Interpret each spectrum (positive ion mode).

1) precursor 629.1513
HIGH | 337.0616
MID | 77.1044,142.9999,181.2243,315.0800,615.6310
Formula candidates: C30H29O15+ 0.32. tR 0.6 min.

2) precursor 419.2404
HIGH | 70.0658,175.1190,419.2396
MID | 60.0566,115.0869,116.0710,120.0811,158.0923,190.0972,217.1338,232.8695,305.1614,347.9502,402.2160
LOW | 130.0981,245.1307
[M+H]+ of C20H30N6O4; probably prolylphenylalanylarginine, NC(N)=NCCCC(NC(=O)C(Cc1ccccc1)NC(=O)C1CCCN1)C(=O)O or a near isomer. Class: Polypeptides. (p = 0.74). tR 2.5 min.
Structure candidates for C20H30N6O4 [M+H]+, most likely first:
- prolylphenylalanylarginine, NC(N)=NCCCC(NC(=O)C(Cc1ccccc1)NC(=O)C1CCCN1)C(=O)O (74%)
- not listed (26%)
Peak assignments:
- 70.0658 = C4H8N+
- 115.0869 = C5H11N2O+
- 116.0710 = C5H10NO2+
- 120.0811 = C8H10N+
- 130.0981 = C5H12N3O+
- 158.0923 = C6H12N3O2+
- 175.1190 = C6H15N4O2+
- 190.0972 = C10H12N3O+
- 217.1338 = C13H17N2O+
- 305.1614 = C15H21N4O3+
- 419.2396 = C20H31N6O4+ (precursor)

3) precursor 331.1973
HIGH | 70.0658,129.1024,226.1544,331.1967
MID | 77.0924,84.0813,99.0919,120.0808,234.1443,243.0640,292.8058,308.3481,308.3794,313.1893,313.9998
Ion formula probably C14H27N4O5+. (p = 0.77). tR 2.6 min.
Structure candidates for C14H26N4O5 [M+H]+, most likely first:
- Pro-Lys-Ser, NCCCCC(NC(=O)C1CCCN1)C(=O)NC(CO)C(=O)O (29%)
- prolylseryllysine, NCCCCC(NC(=O)C(CO)NC(=O)C1CCCN1)C(=O)O (11%)
- Lys-Pro-Ser, NCCCCC(N)C(=O)N1CCCC1C(=O)NC(CO)C(=O)O (6%)
- not listed (54%)
Peak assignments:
- 70.0658 = C4H8N+
- 84.0813 = C5H10N+
- 99.0919 = C5H11N2+
- 120.0808 = C8H10N+
- 129.1024 = C6H13N2O+
- 226.1544 = C11H20N3O2+
- 234.1443 = C9H20N3O4+ (C5H7NO lost)
- 331.1967 = C14H27N4O5+ (precursor)

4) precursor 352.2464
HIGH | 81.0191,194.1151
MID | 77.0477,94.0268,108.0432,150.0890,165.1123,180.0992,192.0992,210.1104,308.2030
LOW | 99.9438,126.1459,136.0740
Ion C18H35NNaO4+, likely [M+Na]+ of C18H35NO4; structure open. (p = 0.77). tR 5.8 min.
Structure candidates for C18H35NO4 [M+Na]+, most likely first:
- CCCCCCCCC1OOC(CCCCCCCC(N)=O)O1 (in silico) (19%)
- not listed (81%)
Peak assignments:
- 81.0191 = CH5O4+
- 94.0268 = C3H5NNaO+
- 136.0740 = C6H11NNaO+
- 150.0890 = C7H13NNaO+
- 165.1123 = C7H17O4+
- 180.0992 = C8H15NNaO2+
- 192.0992 = C9H15NNaO2+
- 194.1151 = C9H17NNaO2+
- 210.1104 = C9H17NNaO3+

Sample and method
Source: Homo sapiens
Mass spectrometer: Q Exactive
Study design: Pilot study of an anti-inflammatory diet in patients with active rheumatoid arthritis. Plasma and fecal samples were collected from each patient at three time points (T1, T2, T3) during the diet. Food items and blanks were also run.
Time: visit T3
Material: blood plasma
Treatment: anti-inflammatory diet
Clinical group: rheumatoid arthritis
Method: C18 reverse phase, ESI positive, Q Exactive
Extract: methanol-water (1:1)
Study: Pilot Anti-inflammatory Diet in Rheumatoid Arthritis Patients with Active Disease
Keywords: rheumatoid arthritis, diet
